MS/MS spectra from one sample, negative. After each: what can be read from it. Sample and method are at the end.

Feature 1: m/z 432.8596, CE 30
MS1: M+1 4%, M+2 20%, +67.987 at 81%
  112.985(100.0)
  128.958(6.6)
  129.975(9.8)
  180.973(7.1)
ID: Likely inorganic or metal-containing ion. (p = 0.80). Elutes at 2720 s.

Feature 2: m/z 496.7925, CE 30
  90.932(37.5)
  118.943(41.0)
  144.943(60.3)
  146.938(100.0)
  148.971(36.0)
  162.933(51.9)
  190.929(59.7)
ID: Likely inorganic or metal-containing ion. (p = 0.80). Elutes at 2661 s.

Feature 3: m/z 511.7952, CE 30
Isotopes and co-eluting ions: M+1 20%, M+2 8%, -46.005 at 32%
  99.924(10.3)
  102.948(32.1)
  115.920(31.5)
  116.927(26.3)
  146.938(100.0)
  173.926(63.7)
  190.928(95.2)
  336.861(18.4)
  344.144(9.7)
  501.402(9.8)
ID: Likely inorganic or metal-containing ion. (p = 0.80). Elutes at 2732 s.

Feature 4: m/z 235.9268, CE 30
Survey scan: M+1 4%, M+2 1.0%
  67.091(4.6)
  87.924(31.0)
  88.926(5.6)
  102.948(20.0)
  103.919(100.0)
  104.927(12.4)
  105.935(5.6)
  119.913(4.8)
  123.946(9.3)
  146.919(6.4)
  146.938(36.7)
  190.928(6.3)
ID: Likely inorganic or metal-containing ion. (p = 0.80). Elutes at 2695 s.

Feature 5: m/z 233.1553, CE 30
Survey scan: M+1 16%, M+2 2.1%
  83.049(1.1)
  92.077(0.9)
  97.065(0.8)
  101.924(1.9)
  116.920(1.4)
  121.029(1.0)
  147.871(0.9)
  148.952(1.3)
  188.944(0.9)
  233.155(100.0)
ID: Likely inorganic or metal-containing ion. A better scan would help confirm this. (p = 0.74). Elutes at 2711 s.

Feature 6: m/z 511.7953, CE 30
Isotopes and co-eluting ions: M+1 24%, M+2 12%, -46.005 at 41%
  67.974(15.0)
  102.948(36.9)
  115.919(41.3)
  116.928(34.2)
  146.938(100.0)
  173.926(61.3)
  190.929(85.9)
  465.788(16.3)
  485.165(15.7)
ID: Likely inorganic or metal-containing ion. (p = 0.80). Elutes at 2691 s.

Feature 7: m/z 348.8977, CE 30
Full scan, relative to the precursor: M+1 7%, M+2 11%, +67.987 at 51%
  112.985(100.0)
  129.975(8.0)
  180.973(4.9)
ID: Likely inorganic or metal-containing ion. (p = 0.80). Elutes at 2746 s.

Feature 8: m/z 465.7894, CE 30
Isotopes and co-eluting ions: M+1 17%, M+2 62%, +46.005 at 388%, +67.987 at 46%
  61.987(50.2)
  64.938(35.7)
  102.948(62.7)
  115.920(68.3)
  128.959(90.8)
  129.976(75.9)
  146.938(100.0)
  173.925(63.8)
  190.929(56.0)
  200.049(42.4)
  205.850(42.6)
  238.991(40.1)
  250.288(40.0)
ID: Likely inorganic or metal-containing ion. (p = 0.65). Elutes at 2659 s.

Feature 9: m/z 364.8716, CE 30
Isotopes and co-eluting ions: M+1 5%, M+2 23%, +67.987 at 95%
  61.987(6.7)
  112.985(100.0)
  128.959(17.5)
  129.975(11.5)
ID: Likely inorganic or metal-containing ion. (p = 0.80). Elutes at 2680 s.

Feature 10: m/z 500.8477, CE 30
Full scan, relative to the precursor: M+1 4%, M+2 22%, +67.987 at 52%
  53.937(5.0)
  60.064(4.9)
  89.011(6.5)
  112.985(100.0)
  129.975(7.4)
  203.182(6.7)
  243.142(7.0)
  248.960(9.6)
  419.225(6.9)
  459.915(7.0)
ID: Likely inorganic or metal-containing ion. (p = 0.80). Elutes at 2715 s.

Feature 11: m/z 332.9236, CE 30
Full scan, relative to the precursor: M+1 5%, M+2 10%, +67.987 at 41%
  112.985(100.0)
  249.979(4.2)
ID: Likely inorganic or metal-containing ion. (p = 0.65). Elutes at 2715 s.

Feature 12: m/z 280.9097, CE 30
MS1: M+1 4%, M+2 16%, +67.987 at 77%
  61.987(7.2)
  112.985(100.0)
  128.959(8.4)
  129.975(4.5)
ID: Likely inorganic or metal-containing ion. (p = 0.80). Elutes at 2751 s.

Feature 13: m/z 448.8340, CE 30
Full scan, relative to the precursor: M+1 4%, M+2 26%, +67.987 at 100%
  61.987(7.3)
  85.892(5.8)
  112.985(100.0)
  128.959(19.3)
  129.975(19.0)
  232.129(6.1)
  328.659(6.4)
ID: Likely inorganic or metal-containing ion. (p = 0.80). Elutes at 2703 s.

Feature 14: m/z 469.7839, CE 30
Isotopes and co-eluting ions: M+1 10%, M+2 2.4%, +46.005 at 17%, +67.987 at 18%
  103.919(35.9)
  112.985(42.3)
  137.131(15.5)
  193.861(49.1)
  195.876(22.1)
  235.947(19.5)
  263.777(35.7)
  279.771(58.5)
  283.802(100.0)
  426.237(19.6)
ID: Likely inorganic or metal-containing ion. (p = 0.80). Elutes at 2732 s.

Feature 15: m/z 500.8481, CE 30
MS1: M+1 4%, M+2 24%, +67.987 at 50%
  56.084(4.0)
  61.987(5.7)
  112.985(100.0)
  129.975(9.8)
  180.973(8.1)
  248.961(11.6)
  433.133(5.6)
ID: Likely inorganic or metal-containing ion. (p = 0.80). Elutes at 2670 s.

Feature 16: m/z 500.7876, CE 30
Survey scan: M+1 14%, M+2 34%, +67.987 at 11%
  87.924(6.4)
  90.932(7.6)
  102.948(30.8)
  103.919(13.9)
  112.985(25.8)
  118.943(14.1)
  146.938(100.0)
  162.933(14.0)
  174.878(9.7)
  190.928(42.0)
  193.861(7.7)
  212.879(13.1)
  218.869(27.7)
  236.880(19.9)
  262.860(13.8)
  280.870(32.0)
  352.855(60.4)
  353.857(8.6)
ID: Likely inorganic or metal-containing ion. (p = 0.80). Elutes at 2703 s.

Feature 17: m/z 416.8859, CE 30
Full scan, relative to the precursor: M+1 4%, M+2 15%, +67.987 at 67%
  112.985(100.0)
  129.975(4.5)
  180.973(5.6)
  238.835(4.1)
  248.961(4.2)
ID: Reads as salt cluster ion (C6H6O12Na3K2-). (p = 0.88). Elutes at 2707 s.

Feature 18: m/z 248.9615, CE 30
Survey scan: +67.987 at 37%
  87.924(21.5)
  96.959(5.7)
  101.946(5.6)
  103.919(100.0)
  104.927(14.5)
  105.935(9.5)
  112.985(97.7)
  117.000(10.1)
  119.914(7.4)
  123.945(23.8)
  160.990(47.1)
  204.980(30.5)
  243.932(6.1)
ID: Likely inorganic or metal-containing ion. (p = 0.80). Elutes at 2687 s.

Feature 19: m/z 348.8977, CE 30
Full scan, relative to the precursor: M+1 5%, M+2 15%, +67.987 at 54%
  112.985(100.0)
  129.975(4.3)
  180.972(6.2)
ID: Likely inorganic or metal-containing ion. (p = 0.80). Elutes at 2663 s.

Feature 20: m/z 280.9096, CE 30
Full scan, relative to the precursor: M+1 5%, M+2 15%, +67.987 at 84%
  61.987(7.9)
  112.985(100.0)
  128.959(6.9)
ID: Likely inorganic or metal-containing ion. (p = 0.80). Elutes at 2667 s.

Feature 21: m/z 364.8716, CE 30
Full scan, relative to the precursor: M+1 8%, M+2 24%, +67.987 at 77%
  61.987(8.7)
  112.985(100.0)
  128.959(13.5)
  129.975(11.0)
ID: Likely inorganic or metal-containing ion. (p = 0.80). Elutes at 2731 s.

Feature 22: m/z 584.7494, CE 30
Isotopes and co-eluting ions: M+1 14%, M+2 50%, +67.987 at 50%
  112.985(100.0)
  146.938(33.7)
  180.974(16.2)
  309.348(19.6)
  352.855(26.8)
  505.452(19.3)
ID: Likely inorganic or metal-containing ion. (p = 0.65). Elutes at 2661 s.

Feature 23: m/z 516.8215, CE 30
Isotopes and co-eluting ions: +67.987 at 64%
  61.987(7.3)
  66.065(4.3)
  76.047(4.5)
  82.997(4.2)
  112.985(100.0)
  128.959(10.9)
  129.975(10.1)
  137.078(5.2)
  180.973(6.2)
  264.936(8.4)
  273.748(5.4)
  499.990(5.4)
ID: Likely inorganic or metal-containing ion. (p = 0.80). Elutes at 2710 s.

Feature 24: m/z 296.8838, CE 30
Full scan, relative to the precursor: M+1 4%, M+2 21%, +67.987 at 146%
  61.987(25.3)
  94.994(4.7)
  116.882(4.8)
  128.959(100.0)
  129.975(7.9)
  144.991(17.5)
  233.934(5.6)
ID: Likely inorganic or metal-containing ion. (p = 0.80). Elutes at 2670 s.

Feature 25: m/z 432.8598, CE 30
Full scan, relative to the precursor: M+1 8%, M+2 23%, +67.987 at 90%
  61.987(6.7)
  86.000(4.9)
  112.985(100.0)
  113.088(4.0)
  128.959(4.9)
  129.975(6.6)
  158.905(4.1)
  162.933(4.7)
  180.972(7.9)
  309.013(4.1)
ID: Likely inorganic or metal-containing ion. (p = 0.80). Elutes at 2687 s.

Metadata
Study organism: Reticulitermes speratus
Instrument: Q Exactive
Sample: isolate: KF_MT548; organism: Reticulitermes speratus; tissue: King food
